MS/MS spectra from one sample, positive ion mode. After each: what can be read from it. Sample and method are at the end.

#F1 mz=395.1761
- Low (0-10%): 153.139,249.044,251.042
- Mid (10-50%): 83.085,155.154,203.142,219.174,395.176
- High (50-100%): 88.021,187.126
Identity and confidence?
Low-mass fragments fit 155.154 C9H19N2+, 153.139 C9H17N2+, 83.085 C6H11+. No confident formula. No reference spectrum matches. Elutes at 3.3 min.

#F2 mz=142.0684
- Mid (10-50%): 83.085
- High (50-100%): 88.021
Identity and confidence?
C7H12NS+; most likely C7H11NS as [M+H]+. No structure assigned. Estimated probability 0.77. Elutes at 3.3 min.
Peak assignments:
88.021 C3H6NS+ (C4H6 lost)
83.085 C6H11+ (CHNS lost)
Possible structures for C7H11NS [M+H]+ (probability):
0.17 Cyclohexyl isothiocyanate, S=C=NC1CCCCC1
0.15 cyclohexyl thiocyanate, N#CSC1CCCCC1
0.68 not listed

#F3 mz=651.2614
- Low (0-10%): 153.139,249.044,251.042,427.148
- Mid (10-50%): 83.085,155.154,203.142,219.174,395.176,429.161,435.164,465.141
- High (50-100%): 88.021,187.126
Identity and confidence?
Low-mass fragments fit 155.154 C9H19N2+, 153.139 C9H17N2+, 83.085 C6H11+. No confident formula. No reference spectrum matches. Elutes at 3.3 min.

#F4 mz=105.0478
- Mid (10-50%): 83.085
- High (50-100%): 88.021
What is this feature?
[M+H]+ of C3H8N2S; best candidate, uncertain: 1,1-dimethylthiourea, CN(C)C(N)=S. Estimated probability 0.70. Elutes at 3.3 min.
Peak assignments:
88.021 C3H6NS+ (NH3 lost)
Possible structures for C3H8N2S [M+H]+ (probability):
0.70 1,1-dimethylthiourea, CN(C)C(N)=S
0.30 not listed

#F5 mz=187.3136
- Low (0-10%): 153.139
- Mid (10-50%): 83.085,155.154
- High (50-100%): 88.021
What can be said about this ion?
No confident formula. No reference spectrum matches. Elutes at 3.3 min.

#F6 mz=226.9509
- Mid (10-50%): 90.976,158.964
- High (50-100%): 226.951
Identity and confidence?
Probably not a sample metabolite as such: salt cluster ion, C3HO4F3Na3+. Estimated probability 0.97. Elutes at 0.4 min.

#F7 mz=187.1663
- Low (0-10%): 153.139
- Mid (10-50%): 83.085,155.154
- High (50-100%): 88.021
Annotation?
Low-mass fragments fit 155.154 C9H19N2+. No confident formula. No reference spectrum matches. Elutes at 3.3 min.

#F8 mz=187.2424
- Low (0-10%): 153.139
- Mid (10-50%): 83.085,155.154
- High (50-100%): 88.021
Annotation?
No confident formula. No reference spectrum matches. Elutes at 3.3 min.

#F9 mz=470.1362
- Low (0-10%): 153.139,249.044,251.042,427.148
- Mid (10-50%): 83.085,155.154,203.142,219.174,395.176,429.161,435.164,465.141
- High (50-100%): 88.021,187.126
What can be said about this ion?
Low-mass fragments fit 155.154 C9H19N2+, 153.139 C9H17N2+, 83.085 C6H11+. No confident formula. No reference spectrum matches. Elutes at 3.3 min.

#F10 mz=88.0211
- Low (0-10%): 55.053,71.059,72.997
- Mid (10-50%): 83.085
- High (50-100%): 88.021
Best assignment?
Best ion formula, uncertain: C3H6NS+. Possibly formed in the source. Elutes at 3.3 min.

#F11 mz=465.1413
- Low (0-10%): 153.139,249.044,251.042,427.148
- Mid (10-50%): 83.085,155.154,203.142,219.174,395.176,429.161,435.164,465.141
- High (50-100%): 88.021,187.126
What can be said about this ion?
Low-mass fragments fit 155.154 C9H19N2+, 153.139 C9H17N2+, 83.085 C6H11+. No confident formula. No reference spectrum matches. Elutes at 3.3 min.

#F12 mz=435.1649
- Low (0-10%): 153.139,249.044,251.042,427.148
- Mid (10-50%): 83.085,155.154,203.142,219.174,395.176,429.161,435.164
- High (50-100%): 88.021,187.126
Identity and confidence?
Low-mass fragments fit 155.154 C9H19N2+, 153.139 C9H17N2+, 83.085 C6H11+. No confident formula. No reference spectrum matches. Elutes at 3.3 min.

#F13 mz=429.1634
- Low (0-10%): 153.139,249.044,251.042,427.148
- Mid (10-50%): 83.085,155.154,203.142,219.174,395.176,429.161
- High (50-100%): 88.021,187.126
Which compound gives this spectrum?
Neutral losses: H2S to 395.176. Low-mass fragments fit 155.154 C9H19N2+, 153.139 C9H17N2+, 83.085 C6H11+. Formula candidates: C26H25N2O2S+ 0.10. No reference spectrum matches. Elutes at 3.3 min.

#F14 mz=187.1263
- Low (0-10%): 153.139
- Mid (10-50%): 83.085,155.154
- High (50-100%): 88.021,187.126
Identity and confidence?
Likely 3-cyclohexyl-1,1-dimethylthiourea, CN(C)C(=S)NC1CCCCC1 (C9H18N2S, [M+H]+). Estimated probability 0.73. Elutes at 3.3 min.
Peak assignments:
187.126 C9H19N2S+ precursor
155.154 C9H19N2+ (S lost)
153.139 C9H17N2+ (H2S lost)
88.021 C3H6NS+ (C6H13N lost)
83.085 C6H11+ (piece *C1CCCCC1)
Possible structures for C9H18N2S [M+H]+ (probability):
0.73 3-cyclohexyl-1,1-dimethylthiourea, CN(C)C(=S)NC1CCCCC1
0.27 not listed

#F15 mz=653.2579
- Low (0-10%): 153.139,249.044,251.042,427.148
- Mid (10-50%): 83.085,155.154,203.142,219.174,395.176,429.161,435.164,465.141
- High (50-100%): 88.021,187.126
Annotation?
Low-mass fragments fit 155.154 C9H19N2+, 153.139 C9H17N2+, 83.085 C6H11+. No confident formula. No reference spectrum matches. Elutes at 3.3 min.

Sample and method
Instrument: SYNAPT G2-Si
Study design: A study evaluating ion mobility spectrometry for improving constitutional assignment of natural products. Mixtures and pure injections of 20 commercial standards were acquired in DIA, DDA, HDDIA and HDDDA modes.
Sample metadata: method: SYNAPT G2-Si, ion mobility LC-MS; run type: blank
Project: Evaluation of Ion Mobility Spectrometry for Improving Constitutional Assignment in Natural Products Mixtures
